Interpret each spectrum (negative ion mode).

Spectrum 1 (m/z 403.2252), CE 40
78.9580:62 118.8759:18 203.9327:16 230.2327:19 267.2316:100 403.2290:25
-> Ion C20H36O6P-, likely [M-H]- of C20H37O6P; structure open. (p = 0.77) The spectrum may be mixed. Retention 273 s.
Peak assignments: 78.9580 = O3P-; 267.2316 = C17H31O2-
Candidates for C20H37O6P [M-H]-, with the chance of each: CCCCCCC1CC1CCCCCCCC(=O)OCC1COP(=O)(O)O1: 0.48; none of these: 0.52

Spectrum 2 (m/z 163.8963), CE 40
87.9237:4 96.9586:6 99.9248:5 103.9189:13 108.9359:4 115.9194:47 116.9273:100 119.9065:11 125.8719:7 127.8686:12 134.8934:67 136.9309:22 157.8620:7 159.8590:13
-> Reads as inorganic or metal-containing ion. (p = 0.80). Retention 271 s.

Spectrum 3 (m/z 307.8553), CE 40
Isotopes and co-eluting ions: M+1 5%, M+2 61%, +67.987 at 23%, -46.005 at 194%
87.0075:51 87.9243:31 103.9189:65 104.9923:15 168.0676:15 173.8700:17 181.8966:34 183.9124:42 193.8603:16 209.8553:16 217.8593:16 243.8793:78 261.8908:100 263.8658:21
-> Reads as inorganic or metal-containing ion. (p = 0.80). Retention 272 s.

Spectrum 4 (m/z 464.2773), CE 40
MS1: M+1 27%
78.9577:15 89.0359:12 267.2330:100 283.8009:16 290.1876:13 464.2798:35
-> Probably LPE 17:1, C22H44NO7P, as [M-H]-. (p = 0.85). Retention 271 s.
Peak assignments: 78.9577 = O3P-; 267.2330 = C17H31O2-; 290.1876 = C14H29NO3P-; 464.2798 = C22H43NO7P- precursor

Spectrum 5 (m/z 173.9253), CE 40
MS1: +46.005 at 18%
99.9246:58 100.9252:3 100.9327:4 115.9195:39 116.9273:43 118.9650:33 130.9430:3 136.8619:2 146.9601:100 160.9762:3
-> Reads as inorganic or metal-containing ion. (p = 0.80). Retention 270 s.

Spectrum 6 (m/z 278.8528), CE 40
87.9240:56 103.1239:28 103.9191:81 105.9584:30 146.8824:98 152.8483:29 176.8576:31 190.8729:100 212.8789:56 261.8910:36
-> Reads as inorganic or metal-containing ion. (p = 0.80) The spectrum may be mixed. Retention 269 s.

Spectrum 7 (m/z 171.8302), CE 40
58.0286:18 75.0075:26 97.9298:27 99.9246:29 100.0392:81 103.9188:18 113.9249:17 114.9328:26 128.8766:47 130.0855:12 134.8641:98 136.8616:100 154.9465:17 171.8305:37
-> Reads as inorganic or metal-containing ion. (p = 0.80) The spectrum may be mixed. Retention 272 s.

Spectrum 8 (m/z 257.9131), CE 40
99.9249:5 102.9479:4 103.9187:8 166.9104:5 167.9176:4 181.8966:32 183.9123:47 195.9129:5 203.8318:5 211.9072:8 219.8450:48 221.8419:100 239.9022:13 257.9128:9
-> Reads as inorganic or metal-containing ion. (p = 0.80) The spectrum may be mixed. Retention 272 s.

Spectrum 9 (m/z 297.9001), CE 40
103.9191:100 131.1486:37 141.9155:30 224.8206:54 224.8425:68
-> Reads as inorganic or metal-containing ion. (p = 0.65) The spectrum may be mixed. Retention 270 s.

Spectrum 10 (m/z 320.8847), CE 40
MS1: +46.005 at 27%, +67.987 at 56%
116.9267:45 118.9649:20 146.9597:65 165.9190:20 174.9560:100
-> Reads as inorganic or metal-containing ion. (p = 0.80). Retention 269 s.

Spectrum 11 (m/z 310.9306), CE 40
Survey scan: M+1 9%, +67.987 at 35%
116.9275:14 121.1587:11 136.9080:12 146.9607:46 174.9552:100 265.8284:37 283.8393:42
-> Reads as inorganic or metal-containing ion. (p = 0.80). Retention 270 s.

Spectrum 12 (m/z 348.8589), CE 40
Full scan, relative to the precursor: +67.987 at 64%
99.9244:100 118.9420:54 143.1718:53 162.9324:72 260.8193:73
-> Reads as inorganic or metal-containing ion. (p = 0.65). Retention 271 s.

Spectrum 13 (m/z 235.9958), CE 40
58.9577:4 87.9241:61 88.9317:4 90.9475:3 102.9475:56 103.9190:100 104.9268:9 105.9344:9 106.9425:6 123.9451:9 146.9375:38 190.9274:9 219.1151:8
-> Reads as inorganic or metal-containing ion. (p = 0.80) The spectrum may be mixed. Retention 269 s.

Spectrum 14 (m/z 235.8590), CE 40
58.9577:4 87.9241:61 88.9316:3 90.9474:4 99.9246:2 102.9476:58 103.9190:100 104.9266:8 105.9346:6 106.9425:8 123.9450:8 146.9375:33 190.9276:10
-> Reads as inorganic or metal-containing ion. (p = 0.80) The spectrum may be mixed. Retention 270 s.

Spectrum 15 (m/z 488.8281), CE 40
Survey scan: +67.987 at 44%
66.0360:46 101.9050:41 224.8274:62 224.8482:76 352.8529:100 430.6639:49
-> Reads as inorganic or metal-containing ion. (p = 0.65). Retention 271 s.

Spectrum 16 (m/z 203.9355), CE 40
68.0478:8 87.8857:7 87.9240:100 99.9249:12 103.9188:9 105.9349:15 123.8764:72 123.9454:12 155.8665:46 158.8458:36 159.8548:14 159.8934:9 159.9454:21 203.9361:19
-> Reads as inorganic or metal-containing ion. (p = 0.80) The spectrum may be mixed. Retention 271 s.

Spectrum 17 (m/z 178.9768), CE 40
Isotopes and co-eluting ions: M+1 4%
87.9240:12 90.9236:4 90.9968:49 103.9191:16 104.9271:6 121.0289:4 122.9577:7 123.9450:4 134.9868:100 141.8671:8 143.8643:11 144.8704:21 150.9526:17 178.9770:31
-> Reads as inorganic or metal-containing ion. (p = 0.80). Retention 272 s.

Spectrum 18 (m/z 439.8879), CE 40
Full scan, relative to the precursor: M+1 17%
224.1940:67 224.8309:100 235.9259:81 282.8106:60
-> Reads as inorganic or metal-containing ion. (p = 0.65). Retention 273 s.

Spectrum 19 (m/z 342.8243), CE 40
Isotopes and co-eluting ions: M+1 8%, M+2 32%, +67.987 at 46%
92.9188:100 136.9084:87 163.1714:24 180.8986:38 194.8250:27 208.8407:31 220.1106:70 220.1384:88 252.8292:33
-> Reads as inorganic or metal-containing ion. (p = 0.80). Retention 272 s.

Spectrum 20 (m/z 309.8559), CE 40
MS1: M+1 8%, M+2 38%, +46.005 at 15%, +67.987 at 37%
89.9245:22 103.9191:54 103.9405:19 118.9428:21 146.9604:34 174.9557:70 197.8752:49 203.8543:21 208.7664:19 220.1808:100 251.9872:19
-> Reads as inorganic or metal-containing ion. (p = 0.80). Retention 272 s.

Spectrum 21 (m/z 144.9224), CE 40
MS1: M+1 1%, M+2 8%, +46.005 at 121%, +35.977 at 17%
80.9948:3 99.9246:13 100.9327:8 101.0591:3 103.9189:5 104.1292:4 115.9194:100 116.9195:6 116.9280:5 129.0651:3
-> Reads as inorganic or metal-containing ion. (p = 0.80). Retention 269 s.

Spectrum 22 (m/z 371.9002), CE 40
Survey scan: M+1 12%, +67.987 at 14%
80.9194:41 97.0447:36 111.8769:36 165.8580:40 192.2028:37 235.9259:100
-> Reads as inorganic or metal-containing ion. (p = 0.65). Retention 271 s.

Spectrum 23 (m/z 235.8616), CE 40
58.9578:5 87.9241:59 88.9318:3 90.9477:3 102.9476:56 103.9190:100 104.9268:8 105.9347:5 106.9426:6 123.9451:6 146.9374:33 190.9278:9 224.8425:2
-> Reads as inorganic or metal-containing ion. (p = 0.80) The spectrum may be mixed. Retention 269 s.

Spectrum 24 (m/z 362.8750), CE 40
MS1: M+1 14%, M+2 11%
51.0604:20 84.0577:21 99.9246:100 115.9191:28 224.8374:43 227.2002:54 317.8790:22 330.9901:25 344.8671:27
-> Reads as inorganic or metal-containing ion. (p = 0.80). Retention 270 s.

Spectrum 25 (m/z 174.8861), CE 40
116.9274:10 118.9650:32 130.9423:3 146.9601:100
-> Reads as inorganic or metal-containing ion. (p = 0.80) The spectrum may be mixed. Retention 271 s.

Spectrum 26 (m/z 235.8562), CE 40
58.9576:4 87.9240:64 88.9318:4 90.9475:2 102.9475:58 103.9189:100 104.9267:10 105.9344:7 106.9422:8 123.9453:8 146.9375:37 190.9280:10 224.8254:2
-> Reads as inorganic or metal-containing ion. (p = 0.80) The spectrum may be mixed. Retention 271 s.

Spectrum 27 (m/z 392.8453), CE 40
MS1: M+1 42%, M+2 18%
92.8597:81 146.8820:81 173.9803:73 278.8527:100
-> Reads as inorganic or metal-containing ion. (p = 0.65). Retention 271 s.

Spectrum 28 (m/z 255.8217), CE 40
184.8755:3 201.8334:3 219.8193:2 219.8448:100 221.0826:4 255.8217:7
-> Reads as inorganic or metal-containing ion. (p = 0.80). Retention 272 s.

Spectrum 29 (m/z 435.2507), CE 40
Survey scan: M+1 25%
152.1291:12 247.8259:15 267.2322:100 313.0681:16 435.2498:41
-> Ion formula probably C21H40O7P-. This scan alone may not settle the call. (p = 0.83). Retention 270 s.
Peak assignments: 267.2322 = C17H31O2-; 435.2498 = C21H40O7P- precursor
Candidates for C21H41O7P [M-H]-, with the chance of each: 1-octadecanoylglycerone 3-phosphate, CCCCCCCCCCCCCCCCCC(=O)OCC(=O)COP(=O)(O)O: 0.19; none of these: 0.81

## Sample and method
Organism or sample type: Edwardsiella tarda
Instrument: Agilent 6470A
Medium: M9 minimal medium
Treatment: control (no arginine)
Time: 5 h
Material: Bacterial cells
Strain: ATCC 15947
Sample: sample source: Wild-type
Dataset: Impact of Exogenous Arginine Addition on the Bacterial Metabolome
